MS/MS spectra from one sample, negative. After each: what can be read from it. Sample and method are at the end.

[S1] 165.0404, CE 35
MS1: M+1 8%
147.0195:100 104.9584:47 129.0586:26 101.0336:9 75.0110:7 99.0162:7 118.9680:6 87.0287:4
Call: Tentative composition C5H9O6-. Some main peaks are unassigned, so the spectrum may be mixed. Retention time: 740 s.

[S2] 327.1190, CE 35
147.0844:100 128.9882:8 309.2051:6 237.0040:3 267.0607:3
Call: Ranked ion formulas (unconfirmed): C17H24ClO2S- (score 0.28, explains 53%). The spectrum may be mixed. Retention time: 730 s.

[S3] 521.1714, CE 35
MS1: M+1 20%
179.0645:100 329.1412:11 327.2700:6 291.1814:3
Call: Ranked ion formulas (unconfirmed): C29H27F2N2O3S- (score 0.42, explains 80%). Retention time: 821 s.

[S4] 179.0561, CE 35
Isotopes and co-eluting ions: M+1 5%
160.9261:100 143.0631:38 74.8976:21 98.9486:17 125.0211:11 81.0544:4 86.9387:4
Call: Tentative composition C6H11O6-. Some main peaks are unassigned, so the spectrum may be mixed. Retention time: 827 s.

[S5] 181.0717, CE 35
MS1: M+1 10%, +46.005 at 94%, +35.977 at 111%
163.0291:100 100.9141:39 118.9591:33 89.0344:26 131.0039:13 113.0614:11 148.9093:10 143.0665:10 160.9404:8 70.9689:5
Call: Tentative composition C6H13O6-. This scan alone may not settle the call. Some main peaks are unassigned, so the spectrum may be mixed. Retention time: 732 s.

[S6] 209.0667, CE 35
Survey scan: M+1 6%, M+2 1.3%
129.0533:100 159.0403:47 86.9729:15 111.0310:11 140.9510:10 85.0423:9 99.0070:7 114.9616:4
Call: Tentative composition C7H13O7-. Another ion of the same compound would help confirm this. Some main peaks are unassigned, so the spectrum may be mixed. Retention time: 833 s.

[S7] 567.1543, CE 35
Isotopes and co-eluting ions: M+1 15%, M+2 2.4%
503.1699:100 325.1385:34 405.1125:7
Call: Ranked ion formulas (unconfirmed): C36H24FN2O2S- (score 0.35, explains 100%). Retention time: 776 s.

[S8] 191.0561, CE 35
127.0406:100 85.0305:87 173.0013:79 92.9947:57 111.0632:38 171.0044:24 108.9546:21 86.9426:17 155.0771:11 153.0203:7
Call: Tentatively Quinic acid, O=C(O)C1(O)CC(O)C(O)C(O)C1 or a related isomer (C7H12O6, [M-H]-). Some main peaks are unassigned, so the spectrum may be mixed. The spectrum may be mixed. Retention time: 833 s.

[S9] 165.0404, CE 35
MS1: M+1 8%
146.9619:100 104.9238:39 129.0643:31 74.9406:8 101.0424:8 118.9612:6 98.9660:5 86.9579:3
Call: Tentative composition C5H9O6-. Some main peaks are unassigned, so the spectrum may be mixed. Retention time: 742 s.

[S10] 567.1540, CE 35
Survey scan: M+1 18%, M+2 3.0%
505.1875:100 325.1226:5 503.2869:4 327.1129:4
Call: Ranked ion formulas (unconfirmed): C33H25F2N2O3S- (score 0.36, explains 79%). Retention time: 763 s.

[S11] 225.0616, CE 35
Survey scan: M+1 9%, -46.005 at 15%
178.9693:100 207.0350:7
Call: Tentative composition C7H13O8-. This scan alone may not settle the call. Some main peaks are unassigned, so the spectrum may be mixed. Retention time: 729 s.

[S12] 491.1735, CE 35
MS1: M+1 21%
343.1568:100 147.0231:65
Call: Ranked ion formulas (unconfirmed): C24H26F3N4O2S- (score 0.28, explains 90%). Retention time: 732 s.

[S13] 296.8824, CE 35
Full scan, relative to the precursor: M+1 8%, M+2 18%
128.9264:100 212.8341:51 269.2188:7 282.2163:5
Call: Reads as inorganic or metal-containing ion. Confidence 0.65. Retention time: 696 s.

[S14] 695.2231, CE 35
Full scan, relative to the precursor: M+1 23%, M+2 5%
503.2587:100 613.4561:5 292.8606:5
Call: Ranked ion formulas (unconfirmed): C29H45O15P2- (score 0.54, explains 74%). The first would be C29H46O15P2 as [M-H]-. Retention time: 813 s.

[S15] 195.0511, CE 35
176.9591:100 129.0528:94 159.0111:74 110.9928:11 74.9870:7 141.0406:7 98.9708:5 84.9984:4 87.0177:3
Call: Tentative composition C6H11O7-. This scan alone may not settle the call. Some main peaks are unassigned, so the spectrum may be mixed. Retention time: 719 s.

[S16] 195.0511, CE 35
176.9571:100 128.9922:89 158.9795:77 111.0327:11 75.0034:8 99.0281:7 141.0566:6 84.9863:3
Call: Tentative composition C6H11O7-. This scan alone may not settle the call. Some main peaks are unassigned, so the spectrum may be mixed. Retention time: 721 s.

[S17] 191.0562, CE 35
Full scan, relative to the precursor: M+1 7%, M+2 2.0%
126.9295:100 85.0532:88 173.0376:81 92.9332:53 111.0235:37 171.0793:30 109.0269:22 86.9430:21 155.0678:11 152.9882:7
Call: Tentative composition C7H11O6-. Some main peaks are unassigned, so the spectrum may be mixed. Retention time: 805 s.

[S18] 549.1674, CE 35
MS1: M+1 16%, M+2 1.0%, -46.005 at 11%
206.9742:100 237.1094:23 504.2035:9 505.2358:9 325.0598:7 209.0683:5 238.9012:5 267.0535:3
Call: Tentative composition C19H33O18-. This scan alone may not settle the call. Some main peaks are unassigned, so the spectrum may be mixed. Retention time: 769 s.

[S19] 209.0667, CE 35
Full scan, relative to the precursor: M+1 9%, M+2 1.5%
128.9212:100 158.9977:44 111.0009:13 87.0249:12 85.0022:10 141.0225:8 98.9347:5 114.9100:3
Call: Tentative composition C7H13O7-. This scan alone may not settle the call. Some main peaks are unassigned, so the spectrum may be mixed. Retention time: 831 s.

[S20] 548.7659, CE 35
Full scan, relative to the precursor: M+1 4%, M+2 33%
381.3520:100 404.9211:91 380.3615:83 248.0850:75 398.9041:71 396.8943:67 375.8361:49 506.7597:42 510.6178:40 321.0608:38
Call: Reads as inorganic or metal-containing ion. Confidence 0.65. Retention time: 697 s.

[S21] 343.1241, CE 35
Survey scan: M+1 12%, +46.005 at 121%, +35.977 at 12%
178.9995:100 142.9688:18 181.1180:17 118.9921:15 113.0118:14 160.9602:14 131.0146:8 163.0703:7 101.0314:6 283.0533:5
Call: Tentative composition C12H23O11-. This scan alone may not settle the call. Confidence 0.70. Retention time: 739 s.

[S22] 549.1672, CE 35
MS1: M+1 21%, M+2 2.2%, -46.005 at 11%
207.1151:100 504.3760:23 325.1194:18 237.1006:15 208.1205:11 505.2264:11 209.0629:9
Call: Tentative composition C19H33O18-. This scan alone may not settle the call. Some main peaks are unassigned, so the spectrum may be mixed. Retention time: 773 s.

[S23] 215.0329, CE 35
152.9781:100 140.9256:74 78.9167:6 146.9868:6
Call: Tentative composition C5H12O7P-. Some main peaks are unassigned, so the spectrum may be mixed. Retention time: 702 s.

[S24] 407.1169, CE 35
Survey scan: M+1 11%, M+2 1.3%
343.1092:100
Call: Tentative composition C20H23O7S-. This scan alone may not settle the call. Some main peaks are unassigned, so the spectrum may be mixed. Retention time: 748 s.

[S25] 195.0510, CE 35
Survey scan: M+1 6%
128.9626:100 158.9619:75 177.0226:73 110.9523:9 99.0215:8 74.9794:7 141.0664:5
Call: Ion formula C6H11O7-; adduct and structure open. This scan alone may not settle the call. Some main peaks are unassigned, so the spectrum may be mixed. Retention time: 746 s.

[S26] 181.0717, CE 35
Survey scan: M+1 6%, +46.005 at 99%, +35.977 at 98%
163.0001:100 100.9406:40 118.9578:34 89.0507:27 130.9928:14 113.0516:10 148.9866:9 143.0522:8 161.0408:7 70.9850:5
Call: Tentative composition C6H13O6-. Some main peaks are unassigned, so the spectrum may be mixed. Retention time: 734 s.

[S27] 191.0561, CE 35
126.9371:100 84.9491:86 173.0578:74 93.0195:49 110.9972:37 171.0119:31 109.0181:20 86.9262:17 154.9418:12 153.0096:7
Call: Tentative composition C7H11O6-. Some main peaks are unassigned, so the spectrum may be mixed. The spectrum may be mixed. Retention time: 831 s.

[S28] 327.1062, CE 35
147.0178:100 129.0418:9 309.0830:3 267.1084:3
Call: No annotation. The spectrum may be mixed. Retention time: 722 s.

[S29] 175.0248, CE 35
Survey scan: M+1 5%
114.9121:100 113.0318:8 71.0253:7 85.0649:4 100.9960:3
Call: Tentative composition C6H7O6-. This scan alone may not settle the call. Some main peaks are unassigned, so the spectrum may be mixed. Retention time: 839 s.

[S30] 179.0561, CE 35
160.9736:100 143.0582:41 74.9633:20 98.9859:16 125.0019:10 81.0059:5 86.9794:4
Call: Tentative composition C6H11O6-. Some main peaks are unassigned, so the spectrum may be mixed. The spectrum may be mixed. Retention time: 823 s.

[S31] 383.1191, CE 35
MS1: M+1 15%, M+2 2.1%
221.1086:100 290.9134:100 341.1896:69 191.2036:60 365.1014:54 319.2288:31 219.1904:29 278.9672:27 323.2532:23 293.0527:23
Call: Ion formula C14H23O12-; adduct and structure open. Another ion of the same compound would help confirm this. Some main peaks are unassigned, so the spectrum may be mixed. Retention time: 831 s.

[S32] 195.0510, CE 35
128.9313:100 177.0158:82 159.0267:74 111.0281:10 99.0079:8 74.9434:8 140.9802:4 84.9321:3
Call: Tentative composition C6H11O7-. Some main peaks are unassigned, so the spectrum may be mixed. Retention time: 743 s.

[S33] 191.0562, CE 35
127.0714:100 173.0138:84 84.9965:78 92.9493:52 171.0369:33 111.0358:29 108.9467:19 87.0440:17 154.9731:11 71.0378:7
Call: Tentative composition C7H11O6-. Some main peaks are unassigned, so the spectrum may be mixed. The spectrum may be mixed. Retention time: 804 s.

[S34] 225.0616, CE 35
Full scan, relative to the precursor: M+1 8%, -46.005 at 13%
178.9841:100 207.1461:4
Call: Tentative composition C7H13O8-. Some main peaks are unassigned, so the spectrum may be mixed. Retention time: 725 s.

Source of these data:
Listed for the study as a whole: Petroselinum crispum, blank sample
Acquired on: LTQ-FT (Thermo Fisher Scientific)
Sample: cultivar: Paramount; organism: Petroselinum crispum; treatment: greenhouse grown, 15N labeled; tissue: shoot
Data set: LC-MS analysis of parsley
Accession: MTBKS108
